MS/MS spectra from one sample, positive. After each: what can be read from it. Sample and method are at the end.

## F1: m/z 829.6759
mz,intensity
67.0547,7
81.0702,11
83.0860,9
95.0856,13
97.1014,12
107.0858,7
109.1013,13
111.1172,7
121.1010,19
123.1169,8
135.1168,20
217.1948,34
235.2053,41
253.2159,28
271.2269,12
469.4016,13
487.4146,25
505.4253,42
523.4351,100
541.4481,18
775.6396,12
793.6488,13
Tentative composition C48H93O10+. Confidence 0.56. Retention time: 1123 s.
Fragment ions: 67.0547: C5H7+; 81.0702: C6H9+; 83.0860: C6H11+; 95.0856: C7H11+; 97.1014: C7H13+; 107.0858: C8H11+; 109.1013: C8H13+; 111.1172: C8H15+; 121.1010: C9H13+; 123.1169: C9H15+; 135.1168: C10H15+; 217.1948: C16H25+; 235.2053: C16H27O+; 253.2159: C16H29O2+; 271.2269: C16H31O3+; 523.4351: C32H59O5+

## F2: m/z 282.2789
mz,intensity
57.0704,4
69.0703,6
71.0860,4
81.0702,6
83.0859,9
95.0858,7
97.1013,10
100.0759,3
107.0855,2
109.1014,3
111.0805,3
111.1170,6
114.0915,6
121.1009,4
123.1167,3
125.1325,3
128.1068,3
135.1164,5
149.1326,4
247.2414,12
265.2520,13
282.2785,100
A weak lead: FA 18:1 amide, C18H35NO, [M+H]+. Confidence 0.51. Retention time: 1172 s.
Fragment ions: 57.0704: C4H9+; 69.0703: C5H9+; 71.0860: C5H11+; 81.0702: C6H9+; 83.0859: C6H11+ loss of C12H25NO; 95.0858: C7H11+ loss of C11H25NO; 97.1013: C7H13+ loss of C11H23NO; 100.0759: C5H10NO+ loss of C13H26; 107.0855: C8H11+ loss of C10H25NO; 109.1014: C8H13+ loss of C10H23NO; 111.0805: C7H11O+ loss of C11H25N; 111.1170: C8H15+ loss of C10H21NO; 114.0915: C6H12NO+ loss of C12H24; 121.1009: C9H13+ loss of C9H23NO; 123.1167: C9H15+ loss of C9H21NO; 125.1325: C9H17+ loss of C9H19NO; 128.1068: C7H14NO+ loss of C11H22; 135.1164: C10H15+ loss of C8H21NO; 149.1326: C11H17+ loss of C7H19NO; 247.2414: C18H31+ loss of H2O + NH3; 265.2520: C18H33O+ loss of NH3; 282.2785: precursor

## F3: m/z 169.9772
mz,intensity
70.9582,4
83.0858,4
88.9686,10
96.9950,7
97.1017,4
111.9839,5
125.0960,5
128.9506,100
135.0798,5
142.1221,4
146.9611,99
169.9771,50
Reads as inorganic or metal-containing ion. Confidence 0.80. Retention time: 1225 s.

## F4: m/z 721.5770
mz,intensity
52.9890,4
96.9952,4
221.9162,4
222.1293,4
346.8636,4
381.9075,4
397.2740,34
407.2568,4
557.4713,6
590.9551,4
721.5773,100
Tentative composition C42H82NaO5S+. Another ion of the same compound would help confirm this. Confidence 0.71. Retention time: 1209 s.
Fragment ions: 96.9952: CH5O3S+; 397.2740: C21H42NaO3S+; 557.4713: C35H66NaOS+ loss of C7H16O4; 721.5773: precursor

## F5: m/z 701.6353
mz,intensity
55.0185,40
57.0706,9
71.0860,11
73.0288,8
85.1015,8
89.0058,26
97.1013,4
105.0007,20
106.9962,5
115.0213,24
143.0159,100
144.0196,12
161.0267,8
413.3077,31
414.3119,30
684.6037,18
Small ions: 85.1015 C6H13+, 73.0288 C3H5O2+. Formula: undetermined. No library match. Retention time: 1205 s.

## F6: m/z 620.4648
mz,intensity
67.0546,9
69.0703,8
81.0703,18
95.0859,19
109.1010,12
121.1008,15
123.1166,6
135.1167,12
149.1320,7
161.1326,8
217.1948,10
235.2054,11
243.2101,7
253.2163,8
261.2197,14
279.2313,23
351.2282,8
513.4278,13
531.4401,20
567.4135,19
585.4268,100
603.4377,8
Small ions: 161.1326 C12H17+, 149.1320 C11H17+, 135.1167 C10H15+, 123.1166 C9H15+, 121.1008 C9H13+, 109.1010 C8H13+, 95.0859 C7H11+, 81.0703 C6H9+, 67.0546 C5H7+. Formula: undetermined. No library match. Retention time: 1224 s.

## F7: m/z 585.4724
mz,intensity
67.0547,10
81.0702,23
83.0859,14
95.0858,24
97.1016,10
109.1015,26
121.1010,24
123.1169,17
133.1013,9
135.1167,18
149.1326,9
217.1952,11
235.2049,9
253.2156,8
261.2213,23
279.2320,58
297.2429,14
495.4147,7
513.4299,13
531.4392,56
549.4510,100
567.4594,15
Tentative composition C34H65O7+. Retention time: 1124 s.
Fragment ions: 67.0547: C5H7+; 81.0702: C6H9+; 83.0859: C6H11+; 95.0858: C7H11+; 97.1016: C7H13+; 109.1015: C8H13+; 121.1010: C9H13+; 123.1169: C9H15+; 133.1013: C10H13+; 135.1167: C10H15+; 149.1326: C11H17+; 217.1952: C16H25+; 235.2049: C16H27O+; 253.2156: C16H29O2+; 261.2213: C18H29O+; 279.2320: C18H31O2+; 297.2429: C18H33O3+; 513.4299: C34H57O3+ loss of H8O4; 531.4392: C34H59O4+ loss of 3 H2O; 549.4510: C34H61O5+ loss of 2 H2O

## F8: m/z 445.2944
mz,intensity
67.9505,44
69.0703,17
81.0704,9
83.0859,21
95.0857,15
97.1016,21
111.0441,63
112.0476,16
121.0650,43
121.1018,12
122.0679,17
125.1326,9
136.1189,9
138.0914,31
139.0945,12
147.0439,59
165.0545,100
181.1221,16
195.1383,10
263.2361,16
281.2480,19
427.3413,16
Tentative composition C27H41O5+. Confidence 0.80. Retention time: 1130 s.
Fragment ions: 69.0703: C5H9+; 81.0704: C6H9+; 83.0859: C6H11+; 95.0857: C7H11+; 97.1016: C7H13+; 111.0441: C6H7O2+; 121.0650: C8H9O+; 121.1018: C9H13+; 125.1326: C9H17+; 147.0439: C9H7O2+; 165.0545: C9H9O3+; 181.1221: C11H17O2+; 195.1383: C12H19O2+; 263.2361: C18H31O+ loss of C9H10O4; 281.2480: C18H33O2+ loss of C9H8O3

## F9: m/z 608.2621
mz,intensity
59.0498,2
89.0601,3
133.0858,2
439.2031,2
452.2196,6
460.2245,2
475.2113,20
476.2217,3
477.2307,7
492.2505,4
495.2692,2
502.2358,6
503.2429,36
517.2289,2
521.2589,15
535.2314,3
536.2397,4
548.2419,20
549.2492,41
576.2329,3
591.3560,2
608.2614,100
Neutral losses: C2H4O2 to 548.2419. Small ions: 89.0601 C4H9O2+. Formula: undetermined. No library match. Retention time: 1138 s.

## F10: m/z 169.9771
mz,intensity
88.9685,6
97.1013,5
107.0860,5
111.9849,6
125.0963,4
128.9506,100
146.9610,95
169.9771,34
Reads as inorganic or metal-containing ion. Confidence 0.80. Retention time: 1182 s.

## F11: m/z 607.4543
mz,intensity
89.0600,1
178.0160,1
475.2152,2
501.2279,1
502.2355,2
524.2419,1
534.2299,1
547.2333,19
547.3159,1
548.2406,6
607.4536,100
Tentative composition C34H64NaO7+. Another ion of the same compound would help confirm this. Retention time: 1124 s.

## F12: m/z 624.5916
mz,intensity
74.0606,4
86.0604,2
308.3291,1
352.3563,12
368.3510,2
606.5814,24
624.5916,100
A weak lead: Cer 39:1;O3, C39H77NO4, [M+H]+. Confidence 0.52. Retention time: 1202 s.
Fragment ions: 74.0606: C3H8NO+; 86.0604: C4H8NO+; 352.3563: C23H46NO+; 606.5814: C39H76NO3+ loss of H2O; 624.5916: precursor

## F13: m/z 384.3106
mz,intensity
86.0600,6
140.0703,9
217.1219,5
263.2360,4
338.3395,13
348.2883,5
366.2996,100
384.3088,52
Tentative composition C22H42NO4+. Confidence 0.85. Retention time: 1183 s.
Fragment ions: 86.0600: C4H8NO+; 140.0703: C7H10NO2+; 263.2360: C18H31O+ loss of C4H11NO3; 366.2996: C22H40NO3+ loss of H2O; 384.3088: precursor

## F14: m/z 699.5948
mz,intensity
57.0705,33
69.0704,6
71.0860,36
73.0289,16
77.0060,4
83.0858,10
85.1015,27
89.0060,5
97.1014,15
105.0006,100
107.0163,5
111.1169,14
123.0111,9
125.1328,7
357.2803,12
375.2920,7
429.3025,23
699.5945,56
Likely formula C42H82O5S ([M+H]+, ion C42H83O5S+). Likely class: Carboxylic acids and derivatives. Confidence 0.87. Retention time: 1167 s.
Chance of each structure for C42H82O5S [M+H]+: octadecyl 3-(3-octadecoxy-3-oxopropyl)sulfinylpropanoate, CCCCCCCCCCCCCCCCCCOC(=O)CCS(=O)CCC(=O)OCCCCCCCCCCCCCCCCCC, p=0.30; CC(C)CCCCCCCCCCCCCCCOC(=O)CC[S+]([O-])CCC(=O)OCCCCCCCCCCCCCCCC(C)C (in silico), p=0.03; something else, p=0.67
Fragment ions: 57.0705: C4H9+; 69.0704: C5H9+; 71.0860: C5H11+; 73.0289: C3H5O2+; 77.0060: C2H5OS+; 83.0858: C6H11+; 85.1015: C6H13+; 89.0060: C3H5OS+; 97.1014: C7H13+; 105.0006: C3H5O2S+; 107.0163: C3H7O2S+; 111.1169: C8H15+; 123.0111: C3H7O3S+; 125.1328: C9H17+; 375.2920: C21H43O3S+; 429.3025: C24H45O4S+; 699.5945: precursor

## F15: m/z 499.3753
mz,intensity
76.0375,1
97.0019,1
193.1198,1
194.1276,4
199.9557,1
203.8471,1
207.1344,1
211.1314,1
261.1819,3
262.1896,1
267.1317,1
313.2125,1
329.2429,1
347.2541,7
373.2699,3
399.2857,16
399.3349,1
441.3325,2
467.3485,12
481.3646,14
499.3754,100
Tentative composition C30H52NaO4+. Confidence 0.63. Retention time: 1141 s.
Fragment ions: 193.1198: C10H18NaO2+; 261.1819: C15H26NaO2+; 399.2857: C24H40NaO3+ loss of C6H12O; 441.3325: C27H46NaO3+ loss of C3H6O; 467.3485: C29H48NaO3+ loss of CH4O; 481.3646: C30H50NaO3+ loss of H2O; 499.3754: precursor

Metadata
Organism: Solanum
MS platform: Q Exactive Plus
Preparation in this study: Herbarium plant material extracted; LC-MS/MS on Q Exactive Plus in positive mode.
Sample: method: positive mode, Q Exactive Plus; material: herbarium plant specimen
Dataset: RFA Herbarium Solanum samples 2018
MassIVE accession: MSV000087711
